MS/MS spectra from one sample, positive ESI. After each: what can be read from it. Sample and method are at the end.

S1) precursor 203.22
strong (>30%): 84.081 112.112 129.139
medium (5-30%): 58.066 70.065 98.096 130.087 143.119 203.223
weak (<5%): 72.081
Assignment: No confident formula. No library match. Observed at 11.4 min.

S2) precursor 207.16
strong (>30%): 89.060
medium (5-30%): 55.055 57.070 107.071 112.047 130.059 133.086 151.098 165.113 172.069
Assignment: Low-mass fragments fit 165.113 C8H13N4+, 151.098 C7H11N4+, 133.086 C6H13O3+, 89.060 C4H9O2+, 57.070 C4H9+. No confident formula. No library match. Observed at 11.4 min.

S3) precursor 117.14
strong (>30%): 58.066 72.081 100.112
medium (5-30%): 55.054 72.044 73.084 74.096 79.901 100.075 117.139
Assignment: Low-mass fragments fit 100.112 C6H14N+, 74.096 C4H12N+, 72.081 C4H10N+, 58.066 C3H8N+. No confident formula. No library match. Observed at 11.4 min.

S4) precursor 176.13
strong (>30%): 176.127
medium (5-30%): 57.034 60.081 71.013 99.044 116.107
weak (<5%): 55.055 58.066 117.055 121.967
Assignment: Low-mass fragments fit 117.055 C5H9O3+, 60.081 C3H10N+, 58.066 C3H8N+, 57.034 C3H5O+, 55.055 C4H7+. No confident formula. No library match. Observed at 11.4 min.

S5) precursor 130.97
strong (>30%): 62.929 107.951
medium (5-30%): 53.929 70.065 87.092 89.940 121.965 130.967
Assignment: Reads as inorganic or metal-containing ion. Observed at 11.4 min.

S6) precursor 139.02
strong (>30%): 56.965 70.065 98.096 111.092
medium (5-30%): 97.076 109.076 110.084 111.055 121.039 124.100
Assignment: No confident formula. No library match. Observed at 11.4 min.

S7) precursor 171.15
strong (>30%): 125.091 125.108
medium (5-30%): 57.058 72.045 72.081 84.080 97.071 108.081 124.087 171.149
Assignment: Low-mass fragments fit 84.080 C5H10N+, 72.081 C4H10N+, 72.045 C3H6NO+. No confident formula. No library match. Observed at 11.4 min.

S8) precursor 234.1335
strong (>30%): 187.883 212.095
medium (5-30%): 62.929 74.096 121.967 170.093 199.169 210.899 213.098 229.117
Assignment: Low-mass fragments fit 74.096 C4H12N+. No confident formula. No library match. Observed at 11.4 min.

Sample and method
Sample origin: Homo sapiens
Instrument: Q Exactive
Study design: Spot urine samples from patients in a resistant hypertension study were profiled by LC-MS/MS to validate screening for antihypertensive drugs and to annotate endogenous molecular families. The samples are observational with no intervention group; a pooled sample is also included.
Run details: clinical group: resistant hypertension patients; material: urine; method: pHILIC, Q Exactive, positive mode MS/MS; extract: chloroform/methanol/water (1:3:1); smoking: NonSmoker
Project: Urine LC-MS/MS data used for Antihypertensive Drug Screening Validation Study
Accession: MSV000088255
